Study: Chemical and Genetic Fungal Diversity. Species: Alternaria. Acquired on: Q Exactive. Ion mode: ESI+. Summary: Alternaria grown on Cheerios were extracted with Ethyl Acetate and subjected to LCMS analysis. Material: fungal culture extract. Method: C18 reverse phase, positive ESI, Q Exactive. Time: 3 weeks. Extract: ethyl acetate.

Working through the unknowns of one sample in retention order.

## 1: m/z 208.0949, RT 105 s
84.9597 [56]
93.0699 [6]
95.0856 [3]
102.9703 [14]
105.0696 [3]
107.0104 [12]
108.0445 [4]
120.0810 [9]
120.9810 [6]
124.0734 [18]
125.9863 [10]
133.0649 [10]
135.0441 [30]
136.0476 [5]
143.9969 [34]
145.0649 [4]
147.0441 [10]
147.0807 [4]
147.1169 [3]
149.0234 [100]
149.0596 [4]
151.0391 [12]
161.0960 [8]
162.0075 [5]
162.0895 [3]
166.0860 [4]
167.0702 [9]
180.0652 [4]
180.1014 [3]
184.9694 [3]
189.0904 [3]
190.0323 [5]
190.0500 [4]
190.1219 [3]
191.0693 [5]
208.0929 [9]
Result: Tentative composition C9H15NNaO3+. This ion alone may not settle the call. Some main peaks are unassigned, so the spectrum may be mixed.

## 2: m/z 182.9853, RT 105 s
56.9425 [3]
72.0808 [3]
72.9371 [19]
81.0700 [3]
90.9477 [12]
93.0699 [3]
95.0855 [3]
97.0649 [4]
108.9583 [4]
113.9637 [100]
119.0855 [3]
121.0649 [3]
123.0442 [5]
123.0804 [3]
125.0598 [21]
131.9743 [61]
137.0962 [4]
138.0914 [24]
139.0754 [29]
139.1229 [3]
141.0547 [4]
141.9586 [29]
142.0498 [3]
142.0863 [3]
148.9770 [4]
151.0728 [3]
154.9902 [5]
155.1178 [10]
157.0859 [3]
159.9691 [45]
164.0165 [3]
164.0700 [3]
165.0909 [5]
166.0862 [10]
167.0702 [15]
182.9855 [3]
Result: Reads as iron adduct ion (FeC5H7N2O2+). Confidence 0.94.

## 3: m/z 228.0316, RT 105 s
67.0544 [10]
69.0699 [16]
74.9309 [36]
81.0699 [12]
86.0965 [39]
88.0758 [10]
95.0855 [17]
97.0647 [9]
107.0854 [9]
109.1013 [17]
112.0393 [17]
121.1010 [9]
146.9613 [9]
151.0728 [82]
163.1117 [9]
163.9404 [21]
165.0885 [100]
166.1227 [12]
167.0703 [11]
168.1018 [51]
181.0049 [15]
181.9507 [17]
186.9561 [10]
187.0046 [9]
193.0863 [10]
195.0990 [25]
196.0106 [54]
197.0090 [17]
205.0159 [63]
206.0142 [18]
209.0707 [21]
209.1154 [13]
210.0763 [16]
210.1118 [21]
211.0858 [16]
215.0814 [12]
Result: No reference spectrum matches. Formula: undetermined. By mass alone: 112.0393 C5H6NO2+, 97.0647 C6H9O+, 81.0699 C6H9+, 69.0699 C5H9+, 67.0544 C5H7+.

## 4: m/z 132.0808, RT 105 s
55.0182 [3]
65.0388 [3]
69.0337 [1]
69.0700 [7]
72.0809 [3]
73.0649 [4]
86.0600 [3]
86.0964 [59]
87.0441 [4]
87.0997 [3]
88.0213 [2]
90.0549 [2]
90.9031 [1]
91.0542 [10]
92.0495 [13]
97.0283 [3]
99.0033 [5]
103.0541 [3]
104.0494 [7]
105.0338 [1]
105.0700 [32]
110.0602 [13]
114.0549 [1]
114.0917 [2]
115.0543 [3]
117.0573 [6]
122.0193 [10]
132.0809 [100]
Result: Composition C9H10N+; not identified further.

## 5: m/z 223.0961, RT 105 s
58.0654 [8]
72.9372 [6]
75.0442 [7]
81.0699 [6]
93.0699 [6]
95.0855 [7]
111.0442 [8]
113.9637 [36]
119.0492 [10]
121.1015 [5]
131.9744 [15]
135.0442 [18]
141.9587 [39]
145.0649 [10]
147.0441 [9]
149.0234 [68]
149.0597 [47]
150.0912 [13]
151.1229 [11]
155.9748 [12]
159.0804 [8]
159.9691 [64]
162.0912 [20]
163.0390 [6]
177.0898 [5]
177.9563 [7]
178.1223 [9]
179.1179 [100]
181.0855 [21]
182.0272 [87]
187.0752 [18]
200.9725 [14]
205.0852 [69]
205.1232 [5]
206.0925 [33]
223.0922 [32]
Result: Ion C12H15O4+, likely [M+H]+ of C12H14O4; structure open. Some main peaks are unassigned, so the spectrum may be mixed.

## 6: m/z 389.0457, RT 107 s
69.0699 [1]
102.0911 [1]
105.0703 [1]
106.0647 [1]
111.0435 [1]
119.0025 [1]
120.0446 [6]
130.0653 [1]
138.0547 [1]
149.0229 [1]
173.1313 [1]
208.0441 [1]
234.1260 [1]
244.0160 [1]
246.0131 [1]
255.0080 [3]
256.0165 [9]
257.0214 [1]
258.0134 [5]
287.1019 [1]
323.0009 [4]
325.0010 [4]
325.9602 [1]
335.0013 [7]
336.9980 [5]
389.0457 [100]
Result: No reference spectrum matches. Formula: undetermined. By mass alone: 149.0229 C8H5O3+, 138.0547 C7H8NO2+, 130.0653 C9H8N+, 106.0647 C7H8N+, 105.0703 C8H9+, 102.0911 C5H12NO+, 69.0699 C5H9+.

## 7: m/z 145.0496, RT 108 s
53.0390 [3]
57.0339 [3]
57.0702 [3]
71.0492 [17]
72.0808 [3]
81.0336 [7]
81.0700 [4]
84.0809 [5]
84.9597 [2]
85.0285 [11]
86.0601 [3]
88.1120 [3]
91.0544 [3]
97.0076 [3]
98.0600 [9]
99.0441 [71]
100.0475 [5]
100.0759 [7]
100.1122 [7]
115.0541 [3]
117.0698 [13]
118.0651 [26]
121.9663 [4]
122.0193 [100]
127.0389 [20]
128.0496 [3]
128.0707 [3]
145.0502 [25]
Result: Composition C6H9O4+; not identified further.

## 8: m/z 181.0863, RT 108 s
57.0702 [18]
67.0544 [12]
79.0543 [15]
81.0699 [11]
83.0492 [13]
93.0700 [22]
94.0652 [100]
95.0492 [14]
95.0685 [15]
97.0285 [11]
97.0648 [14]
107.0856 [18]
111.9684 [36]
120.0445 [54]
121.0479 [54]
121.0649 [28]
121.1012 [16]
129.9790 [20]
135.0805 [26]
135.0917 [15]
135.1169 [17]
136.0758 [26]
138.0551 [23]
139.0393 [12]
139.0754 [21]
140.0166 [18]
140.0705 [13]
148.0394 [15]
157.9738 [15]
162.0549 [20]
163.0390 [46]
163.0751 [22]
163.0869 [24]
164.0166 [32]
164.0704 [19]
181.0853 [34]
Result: Tentative composition C10H13O3+. Some main peaks are unassigned, so the spectrum may be mixed.

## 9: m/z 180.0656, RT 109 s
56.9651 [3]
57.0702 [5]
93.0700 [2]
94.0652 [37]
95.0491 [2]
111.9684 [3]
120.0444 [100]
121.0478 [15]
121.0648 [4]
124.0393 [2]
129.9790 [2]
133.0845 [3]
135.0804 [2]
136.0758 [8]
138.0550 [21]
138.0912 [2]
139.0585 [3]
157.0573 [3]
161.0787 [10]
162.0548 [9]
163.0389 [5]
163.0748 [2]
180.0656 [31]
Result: Tentatively 4-Acetamidobenzoic acid, CC(=O)Nc1ccc(C(=O)O)cc1 or a related isomer (C9H9NO3, [M+H]+). Confidence 0.60.
Annotated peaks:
- 94.0652 C6H8N+ loss of C3H2O3
- 120.0444 C7H6NO+ loss of C2H4O2
- 121.0648 C8H9O+ loss of CHNO2
- 136.0758 C8H10NO+ loss of CO2
- 138.0550 C7H8NO2+ loss of C2H2O
- 162.0548 C9H8NO2+ loss of H2O
- 163.0389 C9H7O3+ loss of NH3
- 180.0656 C9H10NO3+ (precursor)
Possible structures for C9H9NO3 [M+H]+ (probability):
- 0.47 4-Acetamidobenzoic acid, CC(=O)Nc1ccc(C(=O)O)cc1
- 0.53 none of these

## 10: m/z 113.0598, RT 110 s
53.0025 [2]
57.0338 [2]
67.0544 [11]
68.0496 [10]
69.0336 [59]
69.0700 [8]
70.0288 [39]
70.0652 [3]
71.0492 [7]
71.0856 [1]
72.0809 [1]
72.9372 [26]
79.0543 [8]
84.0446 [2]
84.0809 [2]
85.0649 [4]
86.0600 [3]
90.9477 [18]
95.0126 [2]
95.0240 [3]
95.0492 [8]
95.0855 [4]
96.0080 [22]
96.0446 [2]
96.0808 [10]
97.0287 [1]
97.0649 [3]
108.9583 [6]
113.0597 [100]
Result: Composition C6H9O2+; not identified further.

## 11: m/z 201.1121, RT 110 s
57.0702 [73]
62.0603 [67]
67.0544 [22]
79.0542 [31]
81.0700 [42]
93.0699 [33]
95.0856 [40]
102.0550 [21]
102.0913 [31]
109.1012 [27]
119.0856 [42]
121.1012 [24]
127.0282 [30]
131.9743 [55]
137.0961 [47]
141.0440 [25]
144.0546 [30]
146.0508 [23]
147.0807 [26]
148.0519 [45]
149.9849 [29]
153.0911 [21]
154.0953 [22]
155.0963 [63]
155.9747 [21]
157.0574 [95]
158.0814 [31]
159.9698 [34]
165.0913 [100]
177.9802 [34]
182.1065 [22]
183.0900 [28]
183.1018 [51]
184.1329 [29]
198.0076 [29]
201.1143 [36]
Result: Ion C10H17O4+, likely [M+H]+ of C10H16O4; structure open.

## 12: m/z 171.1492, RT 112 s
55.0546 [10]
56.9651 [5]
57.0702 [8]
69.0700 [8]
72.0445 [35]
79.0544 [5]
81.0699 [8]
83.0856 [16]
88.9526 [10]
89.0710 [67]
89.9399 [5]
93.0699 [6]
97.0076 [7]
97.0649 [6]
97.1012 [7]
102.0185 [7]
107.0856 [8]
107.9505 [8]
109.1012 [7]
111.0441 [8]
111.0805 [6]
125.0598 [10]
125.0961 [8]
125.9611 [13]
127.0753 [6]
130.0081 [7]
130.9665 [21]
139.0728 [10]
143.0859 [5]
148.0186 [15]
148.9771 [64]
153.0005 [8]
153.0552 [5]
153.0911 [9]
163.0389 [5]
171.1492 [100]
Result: Ion C9H19N2O+, likely [M+H]+ of C9H18N2O; structure open.

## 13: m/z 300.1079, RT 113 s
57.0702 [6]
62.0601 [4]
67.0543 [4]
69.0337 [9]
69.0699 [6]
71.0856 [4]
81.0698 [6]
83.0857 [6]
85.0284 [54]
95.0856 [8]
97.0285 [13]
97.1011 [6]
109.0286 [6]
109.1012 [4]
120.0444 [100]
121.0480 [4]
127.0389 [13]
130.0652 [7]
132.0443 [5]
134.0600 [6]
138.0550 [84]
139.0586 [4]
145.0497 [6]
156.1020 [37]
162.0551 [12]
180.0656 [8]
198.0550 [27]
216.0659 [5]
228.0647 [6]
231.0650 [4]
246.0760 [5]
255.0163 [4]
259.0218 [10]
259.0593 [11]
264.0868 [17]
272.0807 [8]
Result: Tentatively O=C(O)c1ccccc1NC1OC(CO)C(O)C(O)C1O or a related isomer (C13H17NO7, [M+H]+). Confidence 0.52.
Annotated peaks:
- 57.0702 C4H9+
- 69.0337 C4H5O+
- 69.0699 C5H9+
- 71.0856 C5H11+
- 81.0698 C6H9+
- 83.0857 C6H11+
- 85.0284 C4H5O2+
- 95.0856 C7H11+
- 97.0285 C5H5O2+
- 97.1011 C7H13+
- 109.0286 C6H5O2+ loss of C7H13NO5
- 109.1012 C8H13+ loss of C5H5NO7
- 120.0444 C7H6NO+ loss of C6H12O6
- 127.0389 C6H7O3+ loss of C7H11NO4
- 130.0652 C9H8N+ loss of C4H10O7
- 132.0443 C8H6NO+ loss of C5H12O6
- 134.0600 C8H8NO+ loss of C5H10O6
- 138.0550 C7H8NO2+ loss of C6H10O5
- 145.0497 C6H9O4+ loss of C7H9NO3
- 156.1020 C8H14NO2+ loss of C5H4O5
- 162.0551 C9H8NO2+ loss of C4H10O5
- 180.0656 C9H10NO3+ loss of C4H8O4
- 198.0550 C12H8NO2+ loss of CH10O5
- 216.0659 C12H10NO3+ loss of CH8O4
- 228.0647 C13H10NO3+ loss of H8O4
- 246.0760 C13H12NO4+ loss of 3 H2O
- 264.0868 C13H14NO5+ loss of 2 H2O
Possible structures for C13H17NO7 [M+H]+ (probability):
- 0.35 O=C(O)c1ccccc1NC1OC(CO)C(O)C(O)C1O
- 0.06 anthraniloyl-O-glucose, Nc1ccccc1C(=O)OC1OC(CO)C(O)C(O)C1O
- 0.04 2-[(3,4,5,6-tetrahydroxy-2-oxohexyl)amino]benzoic acid, O=C(O)c1ccccc1NCC(=O)C(O)C(O)C(O)CO
- 0.55 none of these

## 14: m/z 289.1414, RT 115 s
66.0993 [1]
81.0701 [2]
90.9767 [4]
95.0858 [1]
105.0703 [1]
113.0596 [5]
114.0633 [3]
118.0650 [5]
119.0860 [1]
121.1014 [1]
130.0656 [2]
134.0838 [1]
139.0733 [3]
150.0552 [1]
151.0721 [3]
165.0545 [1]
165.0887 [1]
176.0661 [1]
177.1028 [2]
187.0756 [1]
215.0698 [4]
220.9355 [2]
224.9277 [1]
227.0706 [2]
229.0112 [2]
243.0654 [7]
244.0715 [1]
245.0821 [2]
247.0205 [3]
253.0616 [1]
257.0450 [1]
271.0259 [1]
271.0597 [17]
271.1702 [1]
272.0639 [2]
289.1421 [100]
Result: Tentative composition C15H22NaO4+. This ion alone may not settle the call.

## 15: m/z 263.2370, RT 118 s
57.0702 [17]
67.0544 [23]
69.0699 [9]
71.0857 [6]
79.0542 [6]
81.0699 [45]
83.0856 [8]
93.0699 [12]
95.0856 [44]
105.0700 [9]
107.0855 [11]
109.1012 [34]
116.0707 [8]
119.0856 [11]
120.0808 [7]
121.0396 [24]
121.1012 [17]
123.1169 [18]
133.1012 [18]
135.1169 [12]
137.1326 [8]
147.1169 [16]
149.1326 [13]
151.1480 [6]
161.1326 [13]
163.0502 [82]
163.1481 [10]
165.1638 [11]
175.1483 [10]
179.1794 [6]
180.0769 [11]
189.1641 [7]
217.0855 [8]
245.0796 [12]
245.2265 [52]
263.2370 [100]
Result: Composition C18H31O+; not identified further. Likely class: Fatty Acyls. Confidence 1.00.
Annotated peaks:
- 57.0702 C4H9+
- 67.0544 C5H7+ loss of C13H24O
- 69.0699 C5H9+ loss of C13H22O
- 71.0857 C5H11+ loss of C13H20O
- 79.0542 C6H7+ loss of C12H24O
- 81.0699 C6H9+ loss of C12H22O
- 83.0856 C6H11+ loss of C12H20O
- 93.0699 C7H9+ loss of C11H22O
- 95.0856 C7H11+ loss of C11H20O
- 105.0700 C8H9+ loss of C10H22O
- 107.0855 C8H11+ loss of C10H20O
- 109.1012 C8H13+ loss of C10H18O
- 119.0856 C9H11+ loss of C9H20O
- 123.1169 C9H15+ loss of C9H16O
- 137.1326 C10H17+ loss of C8H14O
- 149.1326 C11H17+ loss of C7H14O
- 151.1480 C11H19+ loss of C7H12O
- 161.1326 C12H17+ loss of C6H14O
- 163.1481 C12H19+ loss of C6H12O
- 165.1638 C12H21+ loss of C6H10O
- 175.1483 C13H19+ loss of C5H12O
- 179.1794 C13H23+ loss of C5H8O
- 189.1641 C14H21+ loss of C4H10O
- 245.2265 C18H29+ loss of H2O
- 263.2370 C18H31O+ (precursor)
